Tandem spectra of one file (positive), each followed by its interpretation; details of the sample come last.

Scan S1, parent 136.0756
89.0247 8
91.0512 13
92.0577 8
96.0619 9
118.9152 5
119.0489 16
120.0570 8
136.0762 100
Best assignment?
The ion is C8H10NO+. Elutes at 0.6 min.

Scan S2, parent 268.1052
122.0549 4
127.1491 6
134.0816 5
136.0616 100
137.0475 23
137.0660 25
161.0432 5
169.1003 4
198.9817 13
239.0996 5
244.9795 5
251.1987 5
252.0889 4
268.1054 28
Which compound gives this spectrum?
Ion C10H14N5O4+, likely [M+H]+ of C10H13N5O4; structure open. This scan alone may not settle the call. (p = 0.75). Elutes at 0.6 min.
Ranked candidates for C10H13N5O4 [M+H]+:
  24% Adenosine, Nc1ncnc2c1ncn2C1OC(CO)C(O)C1O
  3% 2-(hydroxymethyl)-5-(2-imino-1H-purin-9-yl)oxolane-3,4-diol, N=c1nc2c(c[nH]1)ncn2C1OC(CO)C(O)C1O
  73% other
Assigned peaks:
  268.1054 C10H14N5O4+ precursor
  137.0475 C7H7NO2+•
  136.0616 C5H6N5+

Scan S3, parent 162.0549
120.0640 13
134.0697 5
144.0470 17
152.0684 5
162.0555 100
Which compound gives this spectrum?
Ion formula probably C9H8NO2+. Elutes at 0.6 min.

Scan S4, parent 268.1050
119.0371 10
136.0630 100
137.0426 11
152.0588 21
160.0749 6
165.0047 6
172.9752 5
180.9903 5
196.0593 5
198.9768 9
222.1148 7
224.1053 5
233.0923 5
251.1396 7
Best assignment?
Ion C10H14N5O4+, likely [M+H]+ of C10H13N5O4; structure open. This scan alone may not settle the call. (p = 0.81). Elutes at 0.6 min.
Ranked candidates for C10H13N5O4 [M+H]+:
  27% Adenosine, Nc1ncnc2c1ncn2C1OC(CO)C(O)C1O
  3% 2-(hydroxymethyl)-5-(2-imino-1H-purin-9-yl)oxolane-3,4-diol, N=c1nc2c(c[nH]1)ncn2C1OC(CO)C(O)C1O
  70% other
Assigned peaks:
  152.0588 C7H8N2O2+•
  136.0630 C7H8N2O+•

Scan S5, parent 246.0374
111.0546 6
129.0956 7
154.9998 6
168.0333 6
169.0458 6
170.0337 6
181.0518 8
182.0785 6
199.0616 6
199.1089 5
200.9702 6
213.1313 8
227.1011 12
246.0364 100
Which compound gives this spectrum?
The ion is C10H9NNaO5+. This ion alone may not settle the call. Elutes at 0.8 min.

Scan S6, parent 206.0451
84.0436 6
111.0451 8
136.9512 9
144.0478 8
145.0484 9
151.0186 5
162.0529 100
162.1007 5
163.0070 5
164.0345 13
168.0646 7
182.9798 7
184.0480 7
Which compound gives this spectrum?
Ion formula probably C10H8NO4+. This scan alone may not settle the call. Elutes at 0.8 min.

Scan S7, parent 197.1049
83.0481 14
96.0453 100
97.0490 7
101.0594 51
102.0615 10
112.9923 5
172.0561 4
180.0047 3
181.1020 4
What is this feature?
Ion formula probably C8H18KN2O+. This ion alone may not settle the call. Elutes at 0.9 min.

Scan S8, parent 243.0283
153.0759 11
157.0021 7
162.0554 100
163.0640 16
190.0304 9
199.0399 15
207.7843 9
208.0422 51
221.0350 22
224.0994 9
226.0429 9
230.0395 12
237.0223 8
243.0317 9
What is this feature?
No confident formula. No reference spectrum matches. Elutes at 0.9 min.

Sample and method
Organism or sample type: Homo sapiens
Mass spectrometer: maXis impact HD
Preparation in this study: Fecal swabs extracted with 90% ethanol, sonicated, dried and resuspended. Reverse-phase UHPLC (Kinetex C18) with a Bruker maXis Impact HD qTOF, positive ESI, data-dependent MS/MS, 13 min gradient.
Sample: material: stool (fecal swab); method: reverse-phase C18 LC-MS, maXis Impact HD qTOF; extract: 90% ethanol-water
Study: American Gut Phase 1 - Metabolomics
